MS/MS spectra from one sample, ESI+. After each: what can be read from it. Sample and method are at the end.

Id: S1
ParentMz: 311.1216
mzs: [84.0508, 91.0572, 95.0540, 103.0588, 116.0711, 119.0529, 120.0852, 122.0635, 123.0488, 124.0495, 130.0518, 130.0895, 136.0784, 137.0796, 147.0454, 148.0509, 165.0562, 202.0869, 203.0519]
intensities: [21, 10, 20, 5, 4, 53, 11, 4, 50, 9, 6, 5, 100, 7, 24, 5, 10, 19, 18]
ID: The ion is C14H19N2O6+. A better scan would help confirm this. Much of the strong signal is not assigned to this ion. It comes off at 1.3 min.

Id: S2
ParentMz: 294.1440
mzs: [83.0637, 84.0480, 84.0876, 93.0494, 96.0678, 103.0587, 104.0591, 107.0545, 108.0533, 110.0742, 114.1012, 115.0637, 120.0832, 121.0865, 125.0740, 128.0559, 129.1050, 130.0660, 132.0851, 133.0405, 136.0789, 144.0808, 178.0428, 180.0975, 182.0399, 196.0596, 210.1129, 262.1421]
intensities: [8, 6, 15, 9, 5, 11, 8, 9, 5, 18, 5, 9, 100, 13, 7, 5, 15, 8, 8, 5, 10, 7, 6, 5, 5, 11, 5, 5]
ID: The ion is C14H20N3O4+. A better scan would help confirm this. Much of the strong signal is not assigned to this ion. It comes off at 2.1 min.

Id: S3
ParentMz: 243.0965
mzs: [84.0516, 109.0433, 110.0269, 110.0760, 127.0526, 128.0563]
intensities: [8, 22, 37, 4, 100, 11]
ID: Tentative composition C10H15N2O5+. A better scan would help confirm this. Much of the strong signal is not assigned to this ion. It comes off at 1.1 min.

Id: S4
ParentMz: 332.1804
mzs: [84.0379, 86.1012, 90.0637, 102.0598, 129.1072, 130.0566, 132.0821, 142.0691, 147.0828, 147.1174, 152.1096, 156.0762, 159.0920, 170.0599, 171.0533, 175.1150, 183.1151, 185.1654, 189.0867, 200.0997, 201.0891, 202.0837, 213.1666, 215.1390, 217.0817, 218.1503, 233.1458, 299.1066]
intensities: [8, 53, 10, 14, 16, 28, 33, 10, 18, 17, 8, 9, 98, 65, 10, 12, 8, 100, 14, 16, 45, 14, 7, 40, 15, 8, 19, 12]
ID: By mass alone: 159.0920 C10H11N2+, 147.1174 C11H15+. Commonly read as 159.0920 (tryptophan immonium), though other structures fit. No formula scored well. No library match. It comes off at 1.9 min.

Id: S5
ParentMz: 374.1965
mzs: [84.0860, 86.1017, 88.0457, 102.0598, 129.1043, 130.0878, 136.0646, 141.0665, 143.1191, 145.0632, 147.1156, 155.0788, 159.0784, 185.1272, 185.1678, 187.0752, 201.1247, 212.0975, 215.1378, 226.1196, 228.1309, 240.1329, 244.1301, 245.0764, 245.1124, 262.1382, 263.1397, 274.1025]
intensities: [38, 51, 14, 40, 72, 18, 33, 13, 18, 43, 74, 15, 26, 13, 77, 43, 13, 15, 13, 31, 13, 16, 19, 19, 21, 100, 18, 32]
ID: By mass alone: 143.1191 C7H15N2O+, 141.0665 C6H9N2O2+. No formula scored well. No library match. It comes off at 1.7 min.

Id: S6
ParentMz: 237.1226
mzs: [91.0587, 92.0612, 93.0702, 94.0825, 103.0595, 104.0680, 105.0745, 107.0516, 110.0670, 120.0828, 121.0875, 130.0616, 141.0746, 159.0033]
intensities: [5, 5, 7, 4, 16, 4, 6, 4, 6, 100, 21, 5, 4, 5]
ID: The ion is C12H17N2O3+. A better scan would help confirm this. Much of the strong signal is not assigned to this ion. It comes off at 2.0 min.

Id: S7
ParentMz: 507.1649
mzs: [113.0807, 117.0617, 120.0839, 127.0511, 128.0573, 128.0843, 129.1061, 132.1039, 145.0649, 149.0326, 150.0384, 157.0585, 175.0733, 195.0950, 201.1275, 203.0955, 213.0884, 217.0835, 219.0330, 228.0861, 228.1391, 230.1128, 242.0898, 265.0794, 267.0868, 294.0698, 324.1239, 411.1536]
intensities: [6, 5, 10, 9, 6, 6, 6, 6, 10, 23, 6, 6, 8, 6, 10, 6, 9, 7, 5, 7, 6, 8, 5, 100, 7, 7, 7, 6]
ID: Tentative composition C20H28N4NaO10+. A better scan would help confirm this. Estimated probability 0.85. It comes off at 1.1 min.
Assigned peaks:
  411.1536 = C17H23N4O8+ loss of C3H5NaO2
  324.1239 = C19H18NO4+
  294.0698 = C10H13N3NaO6+
  242.0898 = C11H13N3NaO2+
  230.1128 = C7H17N3NaO4+
  228.1391 = C15H18NO+
  213.0884 = C9H13N2O4+
  201.1275 = C14H17O+
  175.0733 = C9H12NaO2+
  157.0585 = C4H10N2NaO3+
  149.0326 = C5H6N2NaO2+
  145.0649 = C10H9O+
  127.0511 = C5H7N2O2+

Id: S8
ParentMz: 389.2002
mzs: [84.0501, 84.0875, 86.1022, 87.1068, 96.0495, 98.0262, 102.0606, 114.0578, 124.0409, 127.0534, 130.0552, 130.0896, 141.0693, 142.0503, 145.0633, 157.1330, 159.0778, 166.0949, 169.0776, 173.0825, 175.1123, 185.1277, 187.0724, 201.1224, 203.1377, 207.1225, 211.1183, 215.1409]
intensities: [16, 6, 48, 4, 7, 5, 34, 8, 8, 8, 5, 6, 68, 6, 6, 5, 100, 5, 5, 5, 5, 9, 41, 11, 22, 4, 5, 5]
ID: Tentative composition C16H29N4O7+. A better scan would help confirm this. It comes off at 2.0 min.

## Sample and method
Source: Mus musculus
Instrument: maXis 4G
Material: ileum
Extract: methanol-water (7:3)
Treatment: taurocholic acid gavage
Title: Bile acids gavage experiment
